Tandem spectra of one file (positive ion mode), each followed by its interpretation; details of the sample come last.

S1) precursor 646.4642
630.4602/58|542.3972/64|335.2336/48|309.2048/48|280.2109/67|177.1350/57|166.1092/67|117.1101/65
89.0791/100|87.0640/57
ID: Tentative composition C31H68NO12+. A better scan would help confirm this. Observed at 2.2 min.

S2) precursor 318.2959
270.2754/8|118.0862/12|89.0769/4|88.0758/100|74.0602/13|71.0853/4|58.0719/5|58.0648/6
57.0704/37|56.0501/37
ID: Likely formula C18H40NO3 ([M]+, ion C18H40NO3+). Likely class: Organonitrogen compounds. Estimated probability 0.70. Observed at 2.2 min.
Possible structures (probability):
- N,N-bis(2-hydroxyethyl)tetradecan-1-amine oxide, CCCCCCCCCCCCCC[N+]([O-])(CCO)CCO as [M+H]+ 0.07
- dodecyl-tris(2-hydroxyethyl)azanium, CCCCCCCCCCCC[N+](CCO)(CCO)CCO as [M]+ 0.03
- other 0.90

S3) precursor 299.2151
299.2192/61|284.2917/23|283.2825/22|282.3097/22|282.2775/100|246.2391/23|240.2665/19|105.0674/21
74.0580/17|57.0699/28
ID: Low-mass fragments fit 57.0699 C4H9+. Observed at 2.3 min.

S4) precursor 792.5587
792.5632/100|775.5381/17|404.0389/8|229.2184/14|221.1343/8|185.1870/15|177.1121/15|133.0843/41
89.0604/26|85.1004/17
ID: [M+NH4]+ of C38H78O15; a weak lead is CCCCCCCCCCOCCOCCOCCOCCOCCOCCOCCOCCOCCOCCOCCOCCOCCOCCO or something close to it. A better scan would help confirm this. Estimated probability 0.61. Observed at 2.3 min.
Possible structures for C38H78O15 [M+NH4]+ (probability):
- CCCCCCCCCCOCCOCCOCCOCCOCCOCCOCCOCCOCCOCCOCCOCCOCCOCCO 0.61
- other 0.39

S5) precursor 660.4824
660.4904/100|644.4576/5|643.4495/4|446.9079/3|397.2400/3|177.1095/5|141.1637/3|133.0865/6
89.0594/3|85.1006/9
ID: Tentative composition C32H70NO12+. A better scan would help confirm this. Estimated probability 0.78. Observed at 2.3 min.

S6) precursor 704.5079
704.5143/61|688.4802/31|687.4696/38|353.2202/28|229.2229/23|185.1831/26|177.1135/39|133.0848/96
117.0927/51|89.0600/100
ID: Tentative composition C34H74NO13+. A better scan would help confirm this. Estimated probability 0.73. Observed at 2.3 min.

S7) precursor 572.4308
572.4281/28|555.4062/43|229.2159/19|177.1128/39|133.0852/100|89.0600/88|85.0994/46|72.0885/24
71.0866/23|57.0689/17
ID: [M+NH4]+ of C28H58O10; a weak lead is CCCCCCCCCCOCCOCCOCCOCCOCCOCCOCCOCCOCCO or something close to it. Likely class: Organooxygen compounds. Estimated probability 0.52. Observed at 2.3 min.
Possible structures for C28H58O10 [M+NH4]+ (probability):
- CCCCCCCCCCOCCOCCOCCOCCOCCOCCOCCOCCOCCO 0.52
- other 0.48

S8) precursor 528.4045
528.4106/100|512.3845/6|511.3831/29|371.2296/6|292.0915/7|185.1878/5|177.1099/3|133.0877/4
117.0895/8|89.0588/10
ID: Likely formula C26H54O9 ([M+NH4]+, ion C26H58NO9+). Likely class: Organooxygen compounds. Estimated probability 0.89. Observed at 2.3 min.
Possible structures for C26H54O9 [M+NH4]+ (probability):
- CCCCCCCCCCOCCOCCOCCOCCOCCOCCOCCOCCO 0.49
- CC(C)CCCCCCCOCCOCCOCCOCCOCCOCCOCCOCCO 0.05
- other 0.46

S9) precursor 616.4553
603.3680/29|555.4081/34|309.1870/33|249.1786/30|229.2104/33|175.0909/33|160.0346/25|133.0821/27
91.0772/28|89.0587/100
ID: Ion formula C30H66NO11+; adduct and structure open. A better scan would help confirm this. Observed at 2.4 min.

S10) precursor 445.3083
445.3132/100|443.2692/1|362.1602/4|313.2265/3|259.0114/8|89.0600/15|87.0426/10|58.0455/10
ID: Ion formula C22H46NaO7+; adduct and structure open. This ion alone may not settle the call. Observed at 2.4 min.

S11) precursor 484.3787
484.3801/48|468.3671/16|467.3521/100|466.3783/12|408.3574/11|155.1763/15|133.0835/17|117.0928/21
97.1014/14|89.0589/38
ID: Tentative composition C24H54NO8+. A better scan would help confirm this. Estimated probability 0.72. Observed at 2.4 min.
Possible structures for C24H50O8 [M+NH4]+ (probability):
- CCCCCCCCCCOCCOCCOCCOCCOCCOCCOCCO 0.24
- other 0.76

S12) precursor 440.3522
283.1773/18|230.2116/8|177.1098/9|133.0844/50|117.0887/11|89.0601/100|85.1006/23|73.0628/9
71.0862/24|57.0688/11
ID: [M+NH4]+ of C22H46O7; a weak lead is CCCCCCCCCCOCCOCCOCCOCCOCCOCCO or something close to it. Likely class: Organooxygen compounds. Estimated probability 0.62. Observed at 2.4 min.
Possible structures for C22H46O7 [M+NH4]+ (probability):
- CCCCCCCCCCOCCOCCOCCOCCOCCOCCO 0.62
- CC(C)CCCCCCCOCCOCCOCCOCCOCCOCCO 0.06
- other 0.32

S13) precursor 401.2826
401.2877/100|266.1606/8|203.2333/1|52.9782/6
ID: Ion formula C20H42NaO6+; adduct and structure open. This ion alone may not settle the call. Observed at 2.4 min.

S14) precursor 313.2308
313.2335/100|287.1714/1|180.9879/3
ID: Ion formula C16H34NaO4+; adduct and structure open. This ion alone may not settle the call. Observed at 2.4 min.

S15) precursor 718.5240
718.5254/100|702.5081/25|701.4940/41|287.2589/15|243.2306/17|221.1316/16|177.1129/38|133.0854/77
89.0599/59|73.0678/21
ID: [M+NH4]+ of C35H72O13; a weak lead is CCCCCCCCCCCOCCOCCOCCOCCOCCOCCOCCOCCOCCOCCOCCOCCO or something close to it. Likely class: Organooxygen compounds. Estimated probability 0.51. Observed at 2.4 min.
Possible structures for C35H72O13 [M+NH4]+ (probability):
- CCCCCCCCCCCOCCOCCOCCOCCOCCOCCOCCOCCOCCOCCOCCOCCO 0.43
- other 0.57

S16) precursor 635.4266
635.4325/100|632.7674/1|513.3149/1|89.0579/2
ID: Likely formula C31H64O11 ([M+Na]+, ion C31H64NaO11+). Likely class: Organooxygen compounds. This ion alone may not settle the call. Estimated probability 0.85. Observed at 2.5 min.

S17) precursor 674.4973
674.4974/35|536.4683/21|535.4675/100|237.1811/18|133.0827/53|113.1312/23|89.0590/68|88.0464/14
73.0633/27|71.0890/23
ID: Tentative composition C33H72NO12+. A better scan would help confirm this. Observed at 2.5 min.

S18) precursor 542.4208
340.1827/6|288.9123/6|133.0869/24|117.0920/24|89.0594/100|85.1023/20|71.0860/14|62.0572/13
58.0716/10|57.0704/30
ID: [M+NH4]+ of C27H56O9; a weak lead is CCCCCCCCCCCOCCOCCOCCOCCOCCOCCOCCOCCO or something close to it. Likely class: Organooxygen compounds. Estimated probability 0.57. Observed at 2.5 min.
Possible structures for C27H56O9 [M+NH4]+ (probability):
- CCCCCCCCCCCOCCOCCOCCOCCOCCOCCOCCOCCO 0.57
- other 0.43

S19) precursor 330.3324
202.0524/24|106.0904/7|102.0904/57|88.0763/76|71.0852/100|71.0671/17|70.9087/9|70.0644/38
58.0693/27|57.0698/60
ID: [M+H]+ of C20H43NO2; a weak lead is 2-[hexadecyl(2-hydroxyethyl)amino]ethanol, CCCCCCCCCCCCCCCCN(CCO)CCO or something close to it. Estimated probability 0.51. Observed at 2.5 min.
Possible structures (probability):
- 2-[hexadecyl(2-hydroxyethyl)amino]ethanol, CCCCCCCCCCCCCCCCN(CCO)CCO as [M+H]+ 0.51
- eicosanoate, CCCCCCCCCCCCCCCCCCCC(=O)O as [M+NH4]+ 0.04
- other 0.45

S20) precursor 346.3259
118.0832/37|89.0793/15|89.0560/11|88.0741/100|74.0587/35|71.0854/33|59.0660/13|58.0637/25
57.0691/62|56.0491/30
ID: Low-mass fragments fit 88.0741 C4H10NO+, 74.0587 C3H8NO+, 71.0854 C5H11+, 58.0637 C3H8N+, 57.0691 C4H9+, 56.0491 C3H6N+. Observed at 2.6 min.

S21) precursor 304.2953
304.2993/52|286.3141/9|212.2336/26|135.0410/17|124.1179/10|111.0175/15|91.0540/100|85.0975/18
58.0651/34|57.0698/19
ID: [M]+ of C21H38N; probably Benzododecinium, CCCCCCCCCCCC[N+](C)(C)Cc1ccccc1 or a near isomer. Likely class: Benzene and substituted derivatives. A better scan would help confirm this. Estimated probability 0.82. Observed at 2.6 min.
Possible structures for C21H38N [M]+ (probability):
- Benzododecinium, CCCCCCCCCCCC[N+](C)(C)Cc1ccccc1 0.82
- other 0.18

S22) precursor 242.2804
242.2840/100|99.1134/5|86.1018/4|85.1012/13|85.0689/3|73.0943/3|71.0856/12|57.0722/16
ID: Unknown. Observed at 2.6 min.

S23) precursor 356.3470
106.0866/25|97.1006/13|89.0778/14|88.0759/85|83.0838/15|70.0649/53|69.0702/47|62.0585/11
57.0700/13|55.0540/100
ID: [M+H]+ of C22H45NO2; a weak lead is n-oleyldiethanolamine, CCCCCCCCC=CCCCCCCCCN(CCO)CCO or something close to it. Estimated probability 0.68. Observed at 2.6 min.
Possible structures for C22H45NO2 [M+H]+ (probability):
- n-oleyldiethanolamine, CCCCCCCCC=CCCCCCCCCN(CCO)CCO 0.68
- other 0.32

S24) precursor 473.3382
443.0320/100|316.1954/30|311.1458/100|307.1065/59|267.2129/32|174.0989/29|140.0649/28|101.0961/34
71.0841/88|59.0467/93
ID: Tentative composition C24H50NaO7+. This ion alone may not settle the call. Observed at 2.6 min.

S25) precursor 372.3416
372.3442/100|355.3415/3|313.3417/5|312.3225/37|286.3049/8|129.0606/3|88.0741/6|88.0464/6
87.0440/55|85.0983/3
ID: Ion formula C22H46NO3+; adduct and structure open. A better scan would help confirm this. Estimated probability 0.91. Observed at 2.7 min.

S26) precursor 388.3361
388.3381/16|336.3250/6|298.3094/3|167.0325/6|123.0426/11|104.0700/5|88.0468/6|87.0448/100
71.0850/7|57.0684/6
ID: Low-mass fragments fit 87.0448 C4H7O2+, 71.0850 C5H11+, 57.0684 C4H9+. Observed at 2.7 min.

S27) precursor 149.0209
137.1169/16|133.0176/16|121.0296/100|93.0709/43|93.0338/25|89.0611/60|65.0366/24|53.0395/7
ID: Low-mass fragments fit 53.0395 C4H5+. Observed at 2.8 min.

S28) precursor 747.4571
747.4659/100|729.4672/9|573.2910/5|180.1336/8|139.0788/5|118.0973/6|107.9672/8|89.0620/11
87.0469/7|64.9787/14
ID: Tentative composition C40H68NaO11+. A better scan would help confirm this. Observed at 2.8 min.

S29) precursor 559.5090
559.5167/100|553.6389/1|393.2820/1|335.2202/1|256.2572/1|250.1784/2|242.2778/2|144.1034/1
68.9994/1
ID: Ion formula C34H68N2NaO2+; adduct and structure open. This ion alone may not settle the call. Observed at 2.8 min.

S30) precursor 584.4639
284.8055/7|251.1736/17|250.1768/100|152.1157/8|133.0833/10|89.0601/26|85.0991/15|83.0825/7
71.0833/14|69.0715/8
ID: Low-mass fragments fit 89.0601 C4H9O2+. Observed at 2.8 min.

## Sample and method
Source: Antarctic bacteria
MS platform: Agilent QTOF
Preparation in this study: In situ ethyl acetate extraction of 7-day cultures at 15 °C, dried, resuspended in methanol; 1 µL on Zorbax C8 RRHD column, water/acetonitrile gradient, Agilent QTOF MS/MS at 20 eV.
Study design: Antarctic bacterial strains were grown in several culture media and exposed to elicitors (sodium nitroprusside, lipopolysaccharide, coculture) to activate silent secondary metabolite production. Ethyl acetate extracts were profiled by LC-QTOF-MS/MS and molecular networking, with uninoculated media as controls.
This injection: treatment: sodium nitroprusside (SNP)
Dataset: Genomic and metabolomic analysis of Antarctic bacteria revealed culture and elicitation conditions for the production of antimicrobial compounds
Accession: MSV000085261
